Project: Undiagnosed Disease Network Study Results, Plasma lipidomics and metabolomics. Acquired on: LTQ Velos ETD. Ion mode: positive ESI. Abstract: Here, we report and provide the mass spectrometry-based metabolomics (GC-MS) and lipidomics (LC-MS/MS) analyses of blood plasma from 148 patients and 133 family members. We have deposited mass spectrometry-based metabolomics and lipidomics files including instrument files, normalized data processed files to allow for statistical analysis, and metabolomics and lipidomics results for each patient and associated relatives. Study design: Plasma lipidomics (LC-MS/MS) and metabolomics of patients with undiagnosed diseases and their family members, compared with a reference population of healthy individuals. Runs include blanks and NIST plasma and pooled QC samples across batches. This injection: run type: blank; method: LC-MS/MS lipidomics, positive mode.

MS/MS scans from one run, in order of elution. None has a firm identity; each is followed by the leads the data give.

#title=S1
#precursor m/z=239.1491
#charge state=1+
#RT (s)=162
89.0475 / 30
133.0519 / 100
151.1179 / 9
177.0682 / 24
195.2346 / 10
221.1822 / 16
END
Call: The ion is C10H23O6+. A better scan would help confirm this. Some main peaks are unassigned, so the spectrum may be mixed.

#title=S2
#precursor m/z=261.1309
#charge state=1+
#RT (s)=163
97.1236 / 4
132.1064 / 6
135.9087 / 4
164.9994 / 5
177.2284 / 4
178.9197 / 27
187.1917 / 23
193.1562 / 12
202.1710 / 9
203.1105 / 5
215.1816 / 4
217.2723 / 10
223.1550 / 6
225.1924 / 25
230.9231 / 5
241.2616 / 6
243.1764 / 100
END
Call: The ion is C10H22NaO6+. Another ion of the same compound would help confirm this. Some main peaks are unassigned, so the spectrum may be mixed.

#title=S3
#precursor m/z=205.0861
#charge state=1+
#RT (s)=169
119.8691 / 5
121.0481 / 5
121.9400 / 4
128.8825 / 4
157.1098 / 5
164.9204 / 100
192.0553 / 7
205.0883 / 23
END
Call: Tentative composition C12H13O3+. A better scan would help confirm this.

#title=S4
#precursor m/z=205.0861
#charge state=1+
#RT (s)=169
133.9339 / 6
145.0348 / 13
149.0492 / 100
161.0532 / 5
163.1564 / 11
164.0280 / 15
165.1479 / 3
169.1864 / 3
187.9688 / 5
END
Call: Tentative composition C12H13O3+. A better scan would help confirm this. Some main peaks are unassigned, so the spectrum may be mixed.

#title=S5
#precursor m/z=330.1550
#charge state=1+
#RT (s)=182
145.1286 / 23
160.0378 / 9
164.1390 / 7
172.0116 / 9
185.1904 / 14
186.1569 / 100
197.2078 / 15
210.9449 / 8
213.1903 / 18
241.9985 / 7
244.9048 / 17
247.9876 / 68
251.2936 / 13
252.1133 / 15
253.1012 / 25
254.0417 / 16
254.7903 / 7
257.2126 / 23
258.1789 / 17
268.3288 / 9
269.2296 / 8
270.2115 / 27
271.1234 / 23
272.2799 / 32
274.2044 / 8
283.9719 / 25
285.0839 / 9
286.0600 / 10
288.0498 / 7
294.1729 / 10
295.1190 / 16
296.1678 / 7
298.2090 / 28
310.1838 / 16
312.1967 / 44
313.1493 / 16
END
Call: Precursor loses H2O + NH3 to 295.1190. Small ions: 164.1390 C6H18N3O2+. No confident formula. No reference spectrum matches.

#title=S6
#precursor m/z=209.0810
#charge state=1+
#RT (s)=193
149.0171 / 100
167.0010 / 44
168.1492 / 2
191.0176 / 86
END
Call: Tentative composition C11H13O4+. A better scan would help confirm this. Some main peaks are unassigned, so the spectrum may be mixed.

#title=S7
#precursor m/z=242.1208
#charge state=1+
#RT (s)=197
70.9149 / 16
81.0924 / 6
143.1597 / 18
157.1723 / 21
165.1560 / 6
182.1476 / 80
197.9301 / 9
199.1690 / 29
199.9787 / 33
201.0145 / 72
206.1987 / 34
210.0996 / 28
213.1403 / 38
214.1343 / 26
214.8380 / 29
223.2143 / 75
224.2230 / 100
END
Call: Tentative composition C12H20NO2S+. A better scan would help confirm this. Some main peaks are unassigned, so the spectrum may be mixed.

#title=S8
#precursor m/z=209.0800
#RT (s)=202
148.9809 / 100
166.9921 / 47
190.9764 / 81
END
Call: Tentative composition C11H13O4+. A better scan would help confirm this. Some main peaks are unassigned, so the spectrum may be mixed.

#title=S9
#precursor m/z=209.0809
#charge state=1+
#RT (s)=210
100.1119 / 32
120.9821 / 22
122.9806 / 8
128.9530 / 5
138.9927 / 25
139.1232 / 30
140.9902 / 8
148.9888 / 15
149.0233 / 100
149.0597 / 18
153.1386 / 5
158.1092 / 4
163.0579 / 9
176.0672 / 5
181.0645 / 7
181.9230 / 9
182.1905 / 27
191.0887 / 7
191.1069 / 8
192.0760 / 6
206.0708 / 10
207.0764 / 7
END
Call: Tentative composition C11H13O4+.

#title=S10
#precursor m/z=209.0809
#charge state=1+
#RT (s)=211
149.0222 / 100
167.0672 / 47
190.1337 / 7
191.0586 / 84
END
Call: Tentative composition C11H13O4+. Some main peaks are unassigned, so the spectrum may be mixed.

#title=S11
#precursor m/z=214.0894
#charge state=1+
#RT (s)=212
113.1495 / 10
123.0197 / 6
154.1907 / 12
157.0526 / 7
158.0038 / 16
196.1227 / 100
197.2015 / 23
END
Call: Tentative composition C10H16NO2S+. Some main peaks are unassigned, so the spectrum may be mixed.

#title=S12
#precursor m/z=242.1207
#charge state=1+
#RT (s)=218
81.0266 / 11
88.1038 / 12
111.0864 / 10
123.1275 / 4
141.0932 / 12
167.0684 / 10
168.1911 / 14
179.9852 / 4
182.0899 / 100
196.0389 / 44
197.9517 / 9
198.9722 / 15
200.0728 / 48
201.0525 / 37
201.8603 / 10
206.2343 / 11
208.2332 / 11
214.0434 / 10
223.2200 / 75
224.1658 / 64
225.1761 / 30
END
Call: Tentative composition C12H20NO2S+. A better scan would help confirm this. Some main peaks are unassigned, so the spectrum may be mixed.

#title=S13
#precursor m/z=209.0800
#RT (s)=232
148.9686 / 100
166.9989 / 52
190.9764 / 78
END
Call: Reads as calcium adduct ion (CaC5H17N2O4+). A better scan would help confirm this. Confidence 0.65.

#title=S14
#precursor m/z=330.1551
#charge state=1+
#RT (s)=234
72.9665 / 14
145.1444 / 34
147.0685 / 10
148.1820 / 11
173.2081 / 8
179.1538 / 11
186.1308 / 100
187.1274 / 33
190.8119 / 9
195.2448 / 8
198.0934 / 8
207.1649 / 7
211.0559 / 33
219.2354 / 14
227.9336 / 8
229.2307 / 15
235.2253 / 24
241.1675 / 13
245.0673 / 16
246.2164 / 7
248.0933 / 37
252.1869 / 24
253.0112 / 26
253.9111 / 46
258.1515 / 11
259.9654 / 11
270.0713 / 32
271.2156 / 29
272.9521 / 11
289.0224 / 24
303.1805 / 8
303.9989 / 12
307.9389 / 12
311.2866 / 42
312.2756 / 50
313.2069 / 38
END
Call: Small ions: 145.1444 C6H17N4+. No confident formula. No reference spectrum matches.

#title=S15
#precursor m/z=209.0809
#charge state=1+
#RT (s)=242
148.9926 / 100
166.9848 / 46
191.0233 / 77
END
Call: Tentative composition C11H13O4+. A better scan would help confirm this. Some main peaks are unassigned, so the spectrum may be mixed.

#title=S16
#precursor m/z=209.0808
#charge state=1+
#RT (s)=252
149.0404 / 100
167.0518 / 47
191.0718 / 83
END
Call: Tentative composition C11H13O4+. A better scan would help confirm this. Some main peaks are unassigned, so the spectrum may be mixed.
